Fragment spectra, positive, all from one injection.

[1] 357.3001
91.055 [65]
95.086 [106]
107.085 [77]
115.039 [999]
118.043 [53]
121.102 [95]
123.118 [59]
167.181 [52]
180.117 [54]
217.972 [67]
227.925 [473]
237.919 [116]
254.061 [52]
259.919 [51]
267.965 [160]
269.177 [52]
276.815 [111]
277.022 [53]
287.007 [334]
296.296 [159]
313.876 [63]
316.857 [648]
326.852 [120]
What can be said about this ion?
Best ion formula, uncertain: C21H41O4+. RT = 25.1 min

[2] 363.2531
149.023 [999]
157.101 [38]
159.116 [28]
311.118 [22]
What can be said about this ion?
Tentatively Diheptyl phthalate, CCCCCCCOC(=O)c1ccccc1C(=O)OCCCCCCC or a related isomer (C22H34O4, [M+H]+). (p = 0.64). RT = 25.2 min.
Candidates for C22H34O4 [M+H]+, with the chance of each: 8% Diisoheptyl phthalate, CC(C)CCCCOC(=O)c1ccccc1C(=O)OCCCCC(C)C; 5% Diheptyl phthalate, CCCCCCCOC(=O)c1ccccc1C(=O)OCCCCCCC; 87% something else
Peak assignments: 149.023 = C8H5O3+

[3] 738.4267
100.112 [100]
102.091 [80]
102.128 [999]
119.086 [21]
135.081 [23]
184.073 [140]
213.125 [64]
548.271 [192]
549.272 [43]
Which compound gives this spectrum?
Fragments with one fitting formula: 102.128 C6H16N+, 102.091 C5H12NO+, 100.112 C6H14N+. Formula candidates: C35H64NO15+ 0.46. RT = 25.6 min

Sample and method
Sample origin: Homo sapiens
Instrument: LTQ Orbitrap Velos
Study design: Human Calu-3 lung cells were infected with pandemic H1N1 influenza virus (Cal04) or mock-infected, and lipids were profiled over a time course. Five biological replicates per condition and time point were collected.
This injection: extract: MPLEx chloroform/methanol, organic phase (lipids); material: cultured lung cells, lipid extract; strain: Calu-3; method: lipidomics LC-MS/MS, positive mode, C18 column, LTQ Orbitrap Velos; treatment: pandemic H1N1 influenza virus (Cal04); time: 36 h
Dataset: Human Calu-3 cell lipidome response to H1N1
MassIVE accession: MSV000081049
